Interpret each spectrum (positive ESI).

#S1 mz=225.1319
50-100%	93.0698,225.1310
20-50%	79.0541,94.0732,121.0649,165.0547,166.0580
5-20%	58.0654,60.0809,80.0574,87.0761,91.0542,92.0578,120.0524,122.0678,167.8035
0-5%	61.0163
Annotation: Losses from the precursor: C3H9N to 166.0580. Low-mass fragments fit 121.0649 C8H9O+, 93.0698 C7H9+, 91.0542 C7H7+, 79.0541 C6H7+, 60.0809 C3H10N+, 58.0654 C3H8N+. No formula scored well. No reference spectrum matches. Retention time: 305 s.

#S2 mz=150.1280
50-100%	91.0542 [C7H7+ (C3H9N lost)]
20-50%	119.0856 [C9H11+ (CH5N lost)]
5-20%	150.1277 [C10H16N+ precursor]
Annotation: Composition C10H16N+; not identified further. Class: Benzene and substituted derivatives. Retention time: 323 s.

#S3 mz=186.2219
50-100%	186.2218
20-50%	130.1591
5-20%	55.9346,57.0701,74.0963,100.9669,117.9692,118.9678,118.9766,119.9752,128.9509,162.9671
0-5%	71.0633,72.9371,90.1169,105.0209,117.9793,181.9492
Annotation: Composition C12H28N+; not identified further. Retention time: 276 s.

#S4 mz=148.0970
50-100%	148.0967 [C6H14NO3+ precursor]
20-50%	102.0911 [C5H12NO+ (CH2O2 lost)]
5-20%	120.9648,121.0281
0-5%	58.0653 [C3H8N+ (C3H6O3 lost)],60.0810 [C3H10N+ (C3H4O3 lost)],82.0060,89.8943,106.0746,121.9733
Annotation: Composition C6H14NO3+; not identified further. A better scan would help confirm this. Retention time: 300 s.

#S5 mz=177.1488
50-100%	59.0494 [C3H7O+]
20-50%	153.9368
5-20%	94.9001,128.9509,135.9263,146.9610,149.0236
0-5%	61.9760,61.9794
Annotation: Tentative composition C9H21O3+. Retention time: 303 s.

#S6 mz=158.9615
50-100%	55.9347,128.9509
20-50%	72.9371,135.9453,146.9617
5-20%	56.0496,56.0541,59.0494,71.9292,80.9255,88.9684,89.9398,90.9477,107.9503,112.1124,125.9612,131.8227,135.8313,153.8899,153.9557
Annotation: Likely inorganic or metal-containing ion. Retention time: 305 s.

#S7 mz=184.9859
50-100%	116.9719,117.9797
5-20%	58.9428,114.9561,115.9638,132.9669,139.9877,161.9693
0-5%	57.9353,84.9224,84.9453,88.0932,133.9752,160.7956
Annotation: Likely inorganic or metal-containing ion. Retention time: 303 s.

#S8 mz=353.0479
50-100%	353.0474 [C19H13O5S+ precursor]
20-50%	271.0750 [C19H11O2+ (H2O3S lost)]
5-20%	273.0905 [C19H13O2+ (SO3 lost)]
0-5%	51.9789,61.0203,64.9003,101.0190,215.0863,255.0807 [C19H11O+ (H2O4S lost)],287.0708 [C19H11O3+ (H2O2S lost)]
Annotation: Tentative composition C19H13O5S+. Retention time: 274 s.
Structure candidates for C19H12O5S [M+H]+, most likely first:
  2-(3-oxoxanthen-9-yl)benzenesulfonic acid, O=c1ccc2c(-c3ccccc3S(=O)(=O)O)c3ccccc3oc-2c1: 13%
  O=S1(=O)OC2(c3ccccc3Oc3cc(O)ccc32)c2ccccc21 (in silico): 11%
  none of these: 76%

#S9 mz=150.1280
50-100%	91.0543 [C7H7+ (C3H9N lost)]
20-50%	119.0856 [C9H11+ (CH5N lost)]
5-20%	150.1277 [C10H16N+ precursor]
Annotation: Composition C10H16N+; not identified further. Class: Benzene and substituted derivatives. Retention time: 285 s.

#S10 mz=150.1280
50-100%	91.0542 [C7H7+ (C3H9N lost)]
20-50%	119.0856 [C9H11+ (CH5N lost)]
5-20%	150.1278 [C10H16N+ precursor]
Annotation: Composition C10H16N+; not identified further. Class: Benzene and substituted derivatives. Retention time: 302 s.

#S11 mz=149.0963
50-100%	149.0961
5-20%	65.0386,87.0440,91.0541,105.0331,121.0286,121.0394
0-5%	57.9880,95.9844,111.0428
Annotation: Tentative composition C10H13O+. Retention time: 304 s.

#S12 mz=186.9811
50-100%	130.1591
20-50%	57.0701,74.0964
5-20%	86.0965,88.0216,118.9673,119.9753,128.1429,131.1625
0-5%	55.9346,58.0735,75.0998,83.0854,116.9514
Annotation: Likely inorganic or metal-containing ion. A better scan would help confirm this. Retention time: 292 s.

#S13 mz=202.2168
50-100%	142.1591 [C9H20N+ (C3H8O lost)],202.2166 [C12H28NO+ precursor]
20-50%	100.1119 [C6H14N+]
5-20%	52.0010,65.9151,142.1229,148.9122
Annotation: Likely formula C12H27NO ([M+H]+, ion C12H28NO+). Retention time: 291 s.

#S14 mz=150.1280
50-100%	91.0542 [C7H7+ (C3H9N lost)]
20-50%	119.0855 [C9H11+ (CH5N lost)]
5-20%	150.1277 [C10H16N+ precursor]
Annotation: Composition C10H16N+; not identified further. Class: Benzene and substituted derivatives. Retention time: 292 s.

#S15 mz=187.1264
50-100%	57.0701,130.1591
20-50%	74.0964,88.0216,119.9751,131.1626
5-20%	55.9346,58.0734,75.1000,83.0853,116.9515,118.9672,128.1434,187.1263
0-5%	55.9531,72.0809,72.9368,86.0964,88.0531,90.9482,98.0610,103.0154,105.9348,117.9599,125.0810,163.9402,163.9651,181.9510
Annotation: Tentative composition C9H19N2S+. This spectrum alone may not be enough to confirm it. Retention time: 290 s.

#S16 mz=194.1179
50-100%	135.0441 [C8H7O2+ (C3H9N lost)],194.1176 [C11H16NO2+ precursor]
20-50%	58.0654 [C3H8N+]
5-20%	65.9406,68.8787,68.9393,90.0282,107.0490 [C7H7O+ (C4H9NO lost)],111.1487,112.9190,115.8879,166.1073,176.0916
Annotation: Likely formula C11H15NO2 ([M+H]+, ion C11H16NO2+). A better scan would help confirm this. Retention time: 284 s.
Structure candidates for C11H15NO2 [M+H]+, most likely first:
  Butyl 4-aminobenzoate, CCCCOC(=O)c1ccc(N)cc1: 29%
  pentyl pyridine-4-carboxylate, CCCCCOC(=O)c1ccncc1: 5%
  none of these: 66%

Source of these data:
Species: Homo sapiens
Mass spectrometer: Q Exactive
Treatment: after Trikafta
Clinical group: cystic fibrosis
Data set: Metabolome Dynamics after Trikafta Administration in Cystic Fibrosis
Keywords: Cystic fibrosis, TRIKAFTA
MassIVE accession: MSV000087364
